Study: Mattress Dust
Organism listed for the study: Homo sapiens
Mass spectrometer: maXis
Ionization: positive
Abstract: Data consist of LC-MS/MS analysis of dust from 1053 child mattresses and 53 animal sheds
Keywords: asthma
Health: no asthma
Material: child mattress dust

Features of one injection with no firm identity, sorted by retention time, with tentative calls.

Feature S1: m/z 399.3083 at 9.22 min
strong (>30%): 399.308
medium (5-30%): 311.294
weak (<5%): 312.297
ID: Tentatively 2-[2-[2-(2-tridecan-7-yloxyethoxy)ethoxy]ethoxy]ethanol, CCCCCCC(CCCCCC)OCCOCCOCCOCCO or a related isomer (C21H44O5, [M+Na]+). Another ion of the same compound would help confirm this. Confidence 0.52.
Annotated peaks: 399.308: precursor; 311.294: C20H39O2+ loss of CH5NaO3

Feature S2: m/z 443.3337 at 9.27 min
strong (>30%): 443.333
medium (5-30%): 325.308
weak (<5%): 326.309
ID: C23H48NaO6+; most likely C23H48O6 as [M+Na]+. No structure assigned. Another ion of the same compound would help confirm this. Confidence 0.90.
Annotated peaks: 443.333: precursor; 325.308: C21H41O2+

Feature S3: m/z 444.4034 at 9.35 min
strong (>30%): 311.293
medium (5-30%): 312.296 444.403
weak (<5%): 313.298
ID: Tentative composition C26H54NO4+. Confidence 0.68.
Possible structures for C26H54NO4 [M]+ (probability): CCCCCCCCCCCCCCCCCC(=O)OCC[N+](C)(C)CCOCCO (in silico), p=0.11; something else, p=0.89
Annotated peaks: 444.403: precursor; 311.293: C20H39O2+

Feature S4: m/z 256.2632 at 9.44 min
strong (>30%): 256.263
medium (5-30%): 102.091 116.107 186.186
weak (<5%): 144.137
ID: Tentatively N-(3-methylbutyl)undecanamide, CCCCCCCCCCC(=O)NCCC(C)C or a related isomer (C16H33NO, [M+H]+). Confidence 0.50.
Possible structures for C16H33NO [M+H]+ (probability): N-undecylpentanamide, CCCCCCCCCCCNC(=O)CCCC, p=0.30; amylamine-C11:0, CCCCCCCCCCC(=O)NCCCCC, p=0.16; N-(3-methylbutyl)undecanamide, CCCCCCCCCCC(=O)NCCC(C)C, p=0.14; N-(9-methyldecyl)pentanamide, CCCCC(=O)NCCCCCCCCC(C)C, p=0.11; something else, p=0.29
Annotated peaks: 256.263: precursor; 186.186: C11H24NO+ loss of C5H10; 144.137: C8H18NO+; 116.107: C6H14NO+; 102.091: C5H12NO+

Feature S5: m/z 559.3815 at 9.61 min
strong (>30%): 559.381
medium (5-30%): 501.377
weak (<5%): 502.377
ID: Tentatively CCCCCCCCCCCCCCOCCOCCOCCOCCOCCOCCOCC(=O)O or a related isomer (C28H56O9, [M+Na]+). Confidence 0.51.
Possible structures for C28H56O9 [M+Na]+ (probability): CCCCCCCCCCCCCCOCCOCCOCCOCCOCCOCCOCC(=O)O, p=0.41; CCCCCCCCCCCCC(C)OCCOCCOCCOCCOCCOCCOCC(=O)O, p=0.05; something else, p=0.54

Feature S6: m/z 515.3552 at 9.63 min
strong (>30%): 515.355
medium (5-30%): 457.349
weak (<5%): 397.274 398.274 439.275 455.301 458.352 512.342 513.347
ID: Tentative composition C26H52NaO8+. Confidence 0.77.
Annotated peaks: 515.355: precursor; 455.301: C23H44NaO7+ loss of C3H8O

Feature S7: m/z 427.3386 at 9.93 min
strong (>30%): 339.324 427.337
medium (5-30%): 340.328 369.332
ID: Tentatively 2-[2-[2-(2-pentadecoxyethoxy)ethoxy]ethoxy]ethanol, CCCCCCCCCCCCCCCOCCOCCOCCOCCO or a related isomer (C23H48O5, [M+Na]+). Likely class: Organooxygen compounds. Another ion of the same compound would help confirm this. Confidence 0.61.
Annotated peaks: 427.337: precursor; 369.332: C23H45O3+ loss of H3NaO2; 339.324: C22H43O2+ loss of CH5NaO3

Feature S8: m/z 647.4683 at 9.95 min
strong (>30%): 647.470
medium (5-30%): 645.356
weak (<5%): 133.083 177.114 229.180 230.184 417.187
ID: Tentative composition C33H68NaO10+. A better scan would help confirm this.

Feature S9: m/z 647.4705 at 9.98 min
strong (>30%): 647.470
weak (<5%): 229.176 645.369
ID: Tentative composition C33H68NaO10+. A better scan would help confirm this.

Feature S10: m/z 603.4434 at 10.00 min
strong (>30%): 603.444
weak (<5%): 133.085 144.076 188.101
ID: C31H64NaO9+; most likely C31H64O9 as [M+Na]+. No structure assigned. A better scan would help confirm this. Confidence 0.73.
Possible structures for C31H64O9 [M+Na]+ (probability): CCCCCCCCCCCCCCCOCCOCCOCCOCCOCCOCCOCCOCCO, p=0.20; CCCCCCCCCCCCCOCCOCCOCCOCCOCCOCCOCCOCCOCC, p=0.12; CCCCCCCCCCCCOCC(C)OCC(C)OCC(C)OCCOCCOCCOCCOCCO, p=0.03; something else, p=0.65

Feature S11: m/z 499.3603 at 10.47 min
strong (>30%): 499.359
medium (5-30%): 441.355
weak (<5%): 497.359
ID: C26H52NaO7+; most likely C26H52O7 as [M+Na]+. No structure assigned. Likely class: Fatty Acyls. A better scan would help confirm this. Confidence 0.74.
Possible structures for C26H52O7 [M+Na]+ (probability): CCCCCCCCCCCCCCCC(=O)OCCOCCOCCOCCOCCO, p=0.33; CCCCCCCCOCCOCCOCCOCCOCCOC(=O)CCCCCCC, p=0.05; something else, p=0.62

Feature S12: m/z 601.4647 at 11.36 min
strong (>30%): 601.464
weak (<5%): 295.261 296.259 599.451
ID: The ion is C32H66NaO8+. Another ion of the same compound would help confirm this.

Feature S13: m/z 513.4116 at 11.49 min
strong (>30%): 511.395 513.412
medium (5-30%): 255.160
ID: The ion is C28H58NaO6+. Another ion of the same compound would help confirm this.

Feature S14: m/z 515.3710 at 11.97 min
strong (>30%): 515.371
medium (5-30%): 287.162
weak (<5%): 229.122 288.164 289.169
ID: C30H52NaO5+; most likely C30H52O5 as [M+Na]+. No structure assigned. Confidence 0.72.
Possible structures for C30H52O5 [M+Na]+ (probability): 2-[2-(2-phenylmethoxypropoxy)propoxy]propyl tetradecanoate, CCCCCCCCCCCCCC(=O)OCC(C)OCC(C)OCC(C)OCc1ccccc1, p=0.13; CCCCCCCCCCCCCC(=O)OC1CCC2(CO2)C(C2(C)OC2CC=C(C)C)C1OC (in silico), p=0.12; something else, p=0.75
Annotated peaks: 515.371: precursor; 287.162: C16H24NaO3+

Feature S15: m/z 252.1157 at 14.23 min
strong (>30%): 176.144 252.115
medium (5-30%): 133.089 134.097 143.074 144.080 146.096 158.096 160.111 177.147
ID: Ranked ion formulas (unconfirmed): C12H18N3OS+ 0.33.

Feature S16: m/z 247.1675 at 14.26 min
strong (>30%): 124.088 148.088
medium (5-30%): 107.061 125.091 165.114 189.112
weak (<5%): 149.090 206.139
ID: Tentative composition C12H19N6+. Confidence 0.74.
Annotated peaks: 189.112: C10H13N4+ loss of C2H6N2; 165.114: C8H13N4+ loss of C4H6N2; 148.088: C8H10N3+ loss of C4H9N3; 124.088: C6H10N3+; 107.061: C6H7N2+
